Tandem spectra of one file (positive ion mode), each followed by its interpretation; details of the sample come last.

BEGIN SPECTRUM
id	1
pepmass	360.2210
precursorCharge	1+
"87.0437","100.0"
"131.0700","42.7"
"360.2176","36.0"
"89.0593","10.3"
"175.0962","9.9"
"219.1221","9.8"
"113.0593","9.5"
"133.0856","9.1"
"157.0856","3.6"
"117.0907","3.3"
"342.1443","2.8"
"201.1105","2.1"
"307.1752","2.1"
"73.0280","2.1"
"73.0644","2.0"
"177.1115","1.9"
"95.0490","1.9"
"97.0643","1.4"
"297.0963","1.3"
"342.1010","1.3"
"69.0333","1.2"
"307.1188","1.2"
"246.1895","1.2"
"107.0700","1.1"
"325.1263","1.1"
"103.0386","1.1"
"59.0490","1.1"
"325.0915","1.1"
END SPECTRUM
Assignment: Fragments with one fitting formula: 133.0856 C6H13O3+, 131.0700 C6H11O3+, 113.0593 C6H9O2+, 89.0593 C4H9O2+, 87.0437 C4H7O2+. No confident formula. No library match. Elutes at 212 s.

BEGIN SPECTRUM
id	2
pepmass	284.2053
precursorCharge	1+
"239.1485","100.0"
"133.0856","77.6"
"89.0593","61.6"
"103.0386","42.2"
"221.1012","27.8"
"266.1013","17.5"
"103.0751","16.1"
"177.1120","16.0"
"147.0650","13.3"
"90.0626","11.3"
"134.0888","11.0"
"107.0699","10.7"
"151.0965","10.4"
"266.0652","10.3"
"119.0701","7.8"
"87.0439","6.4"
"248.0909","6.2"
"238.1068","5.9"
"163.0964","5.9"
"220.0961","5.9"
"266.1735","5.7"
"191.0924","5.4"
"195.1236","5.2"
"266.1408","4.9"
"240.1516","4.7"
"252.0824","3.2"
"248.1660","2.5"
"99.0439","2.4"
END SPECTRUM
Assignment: Precursor loses C2H7N to 239.1485. Ion C12H30NO6+, likely [M+NH4]+ of C12H26O6; structure open. Elutes at 132 s.

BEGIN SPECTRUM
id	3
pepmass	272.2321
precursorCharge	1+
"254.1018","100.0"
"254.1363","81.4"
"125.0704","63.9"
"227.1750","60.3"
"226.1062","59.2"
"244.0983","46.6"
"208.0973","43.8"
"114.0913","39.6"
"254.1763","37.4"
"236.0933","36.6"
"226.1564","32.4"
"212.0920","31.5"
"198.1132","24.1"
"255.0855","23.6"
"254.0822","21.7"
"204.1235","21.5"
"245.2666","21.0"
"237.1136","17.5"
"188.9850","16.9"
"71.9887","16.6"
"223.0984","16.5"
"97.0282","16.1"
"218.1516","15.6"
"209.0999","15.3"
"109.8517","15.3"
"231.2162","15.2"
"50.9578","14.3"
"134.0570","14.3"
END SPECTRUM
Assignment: Precursor loses C2H7N to 227.1750. Fragments with one fitting formula: 114.0913 C6H12NO+. No confident formula. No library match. Elutes at 130 s.

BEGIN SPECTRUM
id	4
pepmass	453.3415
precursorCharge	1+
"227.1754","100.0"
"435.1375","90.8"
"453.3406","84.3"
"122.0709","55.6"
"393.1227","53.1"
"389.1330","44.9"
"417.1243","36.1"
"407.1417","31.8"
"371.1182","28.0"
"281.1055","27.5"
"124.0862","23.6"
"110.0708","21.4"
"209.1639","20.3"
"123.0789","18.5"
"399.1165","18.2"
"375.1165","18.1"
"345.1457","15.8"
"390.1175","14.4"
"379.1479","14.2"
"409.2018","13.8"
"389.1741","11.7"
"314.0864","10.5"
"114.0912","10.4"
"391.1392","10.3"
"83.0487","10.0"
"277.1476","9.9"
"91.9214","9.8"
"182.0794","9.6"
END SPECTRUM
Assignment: Best ion formula, uncertain: C24H45N4O4+. A better scan would help confirm this. Elutes at 173 s.

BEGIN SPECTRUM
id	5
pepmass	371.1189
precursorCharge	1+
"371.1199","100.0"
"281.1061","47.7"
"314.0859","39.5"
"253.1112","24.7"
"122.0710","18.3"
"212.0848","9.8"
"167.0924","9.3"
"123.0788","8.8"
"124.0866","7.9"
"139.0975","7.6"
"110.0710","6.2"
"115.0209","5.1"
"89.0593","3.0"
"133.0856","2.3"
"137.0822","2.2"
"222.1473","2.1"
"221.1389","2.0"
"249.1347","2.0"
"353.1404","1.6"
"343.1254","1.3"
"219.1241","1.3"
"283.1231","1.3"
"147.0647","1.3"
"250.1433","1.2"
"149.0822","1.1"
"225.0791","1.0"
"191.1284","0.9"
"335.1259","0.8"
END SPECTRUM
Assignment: Fragments with one fitting formula: 167.0924 C7H11N4O+, 139.0975 C6H11N4+, 124.0866 C6H10N3+, 122.0710 C6H8N3+, 110.0710 C5H8N3+. Tentative formulas, best first: C15H23N4O3S2+ 0.20. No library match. Elutes at 144 s.

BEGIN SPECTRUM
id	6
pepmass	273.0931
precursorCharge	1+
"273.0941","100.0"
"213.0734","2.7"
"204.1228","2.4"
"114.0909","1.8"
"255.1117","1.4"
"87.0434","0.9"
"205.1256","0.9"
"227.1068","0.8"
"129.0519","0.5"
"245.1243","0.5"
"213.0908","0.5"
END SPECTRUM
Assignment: Precursor loses C2H4O2 to 213.0734. Ion C10H18NaO7+, likely [M+Na]+ of C10H18O7; structure open. Elutes at 188 s.

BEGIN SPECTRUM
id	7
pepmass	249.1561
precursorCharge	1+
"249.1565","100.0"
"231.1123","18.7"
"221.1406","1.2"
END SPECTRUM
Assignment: The ion is C12H22N2NaO2+. This ion alone may not settle the call. Elutes at 149 s.

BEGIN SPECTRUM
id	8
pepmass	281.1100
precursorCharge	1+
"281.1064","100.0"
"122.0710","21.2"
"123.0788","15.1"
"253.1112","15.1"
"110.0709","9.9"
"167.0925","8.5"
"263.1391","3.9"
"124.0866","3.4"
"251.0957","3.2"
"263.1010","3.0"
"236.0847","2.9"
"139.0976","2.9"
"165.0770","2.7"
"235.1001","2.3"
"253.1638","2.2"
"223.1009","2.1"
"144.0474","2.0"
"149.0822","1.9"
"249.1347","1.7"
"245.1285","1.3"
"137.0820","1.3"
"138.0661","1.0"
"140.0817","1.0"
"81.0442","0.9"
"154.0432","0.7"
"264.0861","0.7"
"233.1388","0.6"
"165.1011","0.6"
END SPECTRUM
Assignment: Precursor loses H2O to 263.1010. Fragments with one fitting formula: 139.0976 C6H11N4+, 137.0820 C6H9N4+, 124.0866 C6H10N3+, 122.0710 C6H8N3+, 110.0709 C5H8N3+. No confident formula. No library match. Elutes at 111 s.

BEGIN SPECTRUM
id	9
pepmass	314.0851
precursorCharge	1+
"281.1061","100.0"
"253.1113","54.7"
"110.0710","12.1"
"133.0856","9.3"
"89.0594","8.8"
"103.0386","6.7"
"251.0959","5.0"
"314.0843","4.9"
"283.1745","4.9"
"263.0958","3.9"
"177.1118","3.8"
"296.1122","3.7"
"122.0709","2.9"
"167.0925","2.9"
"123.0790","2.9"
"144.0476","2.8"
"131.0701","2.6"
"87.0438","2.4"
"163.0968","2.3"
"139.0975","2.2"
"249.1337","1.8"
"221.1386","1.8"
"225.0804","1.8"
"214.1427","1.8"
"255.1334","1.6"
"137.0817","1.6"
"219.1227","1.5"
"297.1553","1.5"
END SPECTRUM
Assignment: Fragments with one fitting formula: 133.0856 C6H13O3+, 110.0710 C5H8N3+, 103.0386 C4H7O3+, 89.0594 C4H9O2+. No confident formula. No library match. Elutes at 174 s.

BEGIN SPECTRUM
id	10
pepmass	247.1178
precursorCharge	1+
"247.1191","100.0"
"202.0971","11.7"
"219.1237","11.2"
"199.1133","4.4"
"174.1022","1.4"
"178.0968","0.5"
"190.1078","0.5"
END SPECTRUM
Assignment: Precursor loses CO to 219.1237, CH3NO to 202.0971. Ion C12H15N4O2+, likely [M+H]+ of C12H14N4O2; structure open. Elutes at 151 s.

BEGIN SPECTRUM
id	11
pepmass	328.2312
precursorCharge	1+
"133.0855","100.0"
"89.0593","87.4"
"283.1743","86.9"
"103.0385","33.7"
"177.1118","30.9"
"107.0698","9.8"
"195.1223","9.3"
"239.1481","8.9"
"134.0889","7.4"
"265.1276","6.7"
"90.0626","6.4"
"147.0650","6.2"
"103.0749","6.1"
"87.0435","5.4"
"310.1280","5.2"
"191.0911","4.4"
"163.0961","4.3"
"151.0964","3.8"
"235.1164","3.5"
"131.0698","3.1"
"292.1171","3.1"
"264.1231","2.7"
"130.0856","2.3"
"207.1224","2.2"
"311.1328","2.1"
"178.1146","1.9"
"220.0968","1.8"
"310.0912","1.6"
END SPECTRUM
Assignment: Precursor loses C2H7N to 283.1743. Ion C14H34NO7+, likely [M+NH4]+ of C14H30O7; structure open. Likely class: Organooxygen compounds. Elutes at 195 s.
Candidates for C14H30O7 [M+NH4]+, with the chance of each: CCOCCOCCOCCOCCOCCOCCO, p=0.38 | CCC(O)COCCOCCOCCOCCOCCO, p=0.04 | not listed, p=0.58

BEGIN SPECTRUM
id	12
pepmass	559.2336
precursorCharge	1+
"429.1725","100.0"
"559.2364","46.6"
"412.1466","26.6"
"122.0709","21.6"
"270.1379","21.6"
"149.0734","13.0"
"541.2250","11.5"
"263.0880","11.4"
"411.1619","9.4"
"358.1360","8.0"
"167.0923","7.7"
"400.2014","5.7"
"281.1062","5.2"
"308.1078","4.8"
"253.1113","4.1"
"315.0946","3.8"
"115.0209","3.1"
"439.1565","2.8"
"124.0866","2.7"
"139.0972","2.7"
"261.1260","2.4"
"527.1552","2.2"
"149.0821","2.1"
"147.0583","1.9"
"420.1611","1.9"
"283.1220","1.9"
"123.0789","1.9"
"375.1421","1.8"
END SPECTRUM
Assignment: Precursor loses H2O to 541.2250. Ion C23H39N6O6S2+, likely [M+H]+ of C23H38N6O6S2; structure open. Elutes at 208 s.
Candidates for C23H38N6O6S2 [M+H]+, with the chance of each: CC(=C(CCO)SSCCNC(=O)CCNC(=O)C(O)C(C)(C)CO)N(C=O)Cc1cnc(C)nc1N (in silico), p=0.10 | not listed, p=0.90

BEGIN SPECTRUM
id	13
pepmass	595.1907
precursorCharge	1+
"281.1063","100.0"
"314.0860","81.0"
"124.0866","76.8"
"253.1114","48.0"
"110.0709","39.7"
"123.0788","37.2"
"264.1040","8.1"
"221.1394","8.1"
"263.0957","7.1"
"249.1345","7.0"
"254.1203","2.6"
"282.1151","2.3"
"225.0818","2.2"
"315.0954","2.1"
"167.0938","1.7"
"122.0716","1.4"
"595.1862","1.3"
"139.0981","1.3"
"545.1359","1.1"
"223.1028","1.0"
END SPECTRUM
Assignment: Fragments with one fitting formula: 124.0866 C6H10N3+, 110.0709 C5H8N3+. No confident formula. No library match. Elutes at 116 s.

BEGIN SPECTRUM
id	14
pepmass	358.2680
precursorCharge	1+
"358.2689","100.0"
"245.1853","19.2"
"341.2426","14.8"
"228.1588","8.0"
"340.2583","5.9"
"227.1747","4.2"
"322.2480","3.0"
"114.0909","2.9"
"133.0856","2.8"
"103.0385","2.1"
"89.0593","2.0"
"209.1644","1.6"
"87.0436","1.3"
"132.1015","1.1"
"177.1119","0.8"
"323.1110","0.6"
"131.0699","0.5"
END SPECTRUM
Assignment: Precursor loses NH3 to 341.2426, H2O to 340.2583, 2 H2O to 322.2480. [M+H]+ of C18H35N3O4, probably 6-[6-(6-aminohexanoylamino)hexanoylamino]hexanoic acid, NCCCCCC(=O)NCCCCCC(=O)NCCCCCC(=O)O. Elutes at 202 s.
Candidates for C18H35N3O4 [M+H]+, with the chance of each: 6-[6-(6-aminohexanoylamino)hexanoylamino]hexanoic acid, NCCCCCC(=O)NCCCCCC(=O)NCCCCCC(=O)O, p=0.77 | not listed, p=0.23

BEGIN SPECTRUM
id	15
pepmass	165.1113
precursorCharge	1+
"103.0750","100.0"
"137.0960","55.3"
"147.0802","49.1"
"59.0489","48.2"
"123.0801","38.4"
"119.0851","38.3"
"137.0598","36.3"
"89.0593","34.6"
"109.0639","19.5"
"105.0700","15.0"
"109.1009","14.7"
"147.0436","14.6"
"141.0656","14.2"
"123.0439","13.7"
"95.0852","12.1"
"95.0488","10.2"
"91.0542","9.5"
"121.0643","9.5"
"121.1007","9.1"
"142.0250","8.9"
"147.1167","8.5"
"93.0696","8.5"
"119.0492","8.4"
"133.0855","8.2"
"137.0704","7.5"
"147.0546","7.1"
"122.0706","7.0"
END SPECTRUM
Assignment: [M+H]+ of C7H16O4; best candidate, uncertain: Triethylene glycol monomethyl ether, COCCOCCOCCO. Elutes at 116 s.

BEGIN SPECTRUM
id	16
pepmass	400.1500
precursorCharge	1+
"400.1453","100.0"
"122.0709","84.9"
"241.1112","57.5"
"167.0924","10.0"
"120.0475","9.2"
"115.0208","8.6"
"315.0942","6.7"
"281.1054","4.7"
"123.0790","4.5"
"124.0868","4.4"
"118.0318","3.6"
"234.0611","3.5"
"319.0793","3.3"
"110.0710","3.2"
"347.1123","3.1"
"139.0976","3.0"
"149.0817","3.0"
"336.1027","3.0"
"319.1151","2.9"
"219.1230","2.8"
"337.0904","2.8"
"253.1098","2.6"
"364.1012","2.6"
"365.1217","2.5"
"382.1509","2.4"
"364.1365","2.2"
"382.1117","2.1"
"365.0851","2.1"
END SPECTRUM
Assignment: Fragments with one fitting formula: 167.0924 C7H11N4O+, 124.0868 C6H10N3+, 122.0709 C6H8N3+. No confident formula. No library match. Elutes at 118 s.

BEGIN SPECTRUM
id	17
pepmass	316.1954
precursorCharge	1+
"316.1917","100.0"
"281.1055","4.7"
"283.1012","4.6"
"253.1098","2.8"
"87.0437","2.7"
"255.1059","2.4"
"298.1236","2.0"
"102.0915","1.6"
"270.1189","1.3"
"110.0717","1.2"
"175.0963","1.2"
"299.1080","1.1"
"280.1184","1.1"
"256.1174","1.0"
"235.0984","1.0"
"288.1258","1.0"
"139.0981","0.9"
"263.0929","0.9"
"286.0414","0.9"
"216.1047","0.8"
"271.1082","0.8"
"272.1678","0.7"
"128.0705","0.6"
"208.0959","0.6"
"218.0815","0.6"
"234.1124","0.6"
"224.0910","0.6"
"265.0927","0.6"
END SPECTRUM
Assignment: Fragments with one fitting formula: 128.0705 C6H10NO2+, 102.0915 C5H12NO+, 87.0437 C4H7O2+. No confident formula. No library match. Elutes at 166 s.

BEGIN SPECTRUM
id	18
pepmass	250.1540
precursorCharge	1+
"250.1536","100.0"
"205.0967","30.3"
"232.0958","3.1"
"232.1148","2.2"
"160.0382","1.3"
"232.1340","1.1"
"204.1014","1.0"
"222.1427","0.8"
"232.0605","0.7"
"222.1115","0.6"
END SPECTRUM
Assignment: Precursor loses C2H7N to 205.0967. Tentative formulas, best first: C13H20N3O2+ 0.19. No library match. Elutes at 112 s.

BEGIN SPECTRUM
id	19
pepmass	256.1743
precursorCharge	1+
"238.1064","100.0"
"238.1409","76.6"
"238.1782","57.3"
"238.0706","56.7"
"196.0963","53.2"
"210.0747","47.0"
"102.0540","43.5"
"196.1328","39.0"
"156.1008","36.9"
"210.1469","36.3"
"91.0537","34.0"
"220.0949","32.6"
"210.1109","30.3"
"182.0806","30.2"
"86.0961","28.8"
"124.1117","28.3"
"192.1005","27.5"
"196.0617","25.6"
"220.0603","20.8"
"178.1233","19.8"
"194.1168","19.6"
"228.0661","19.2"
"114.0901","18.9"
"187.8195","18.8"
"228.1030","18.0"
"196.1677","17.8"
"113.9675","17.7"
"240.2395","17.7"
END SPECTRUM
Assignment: Fragments with one fitting formula: 124.1117 C8H14N+, 86.0961 C5H12N+. No confident formula. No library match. Elutes at 141 s.

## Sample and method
Source given for the study: environmental samples
MS platform: LTQ Orbitrap Elite
Material: bulk seawater dissolved organic matter
Extract: solid phase extraction, PPL 200 mg
Study: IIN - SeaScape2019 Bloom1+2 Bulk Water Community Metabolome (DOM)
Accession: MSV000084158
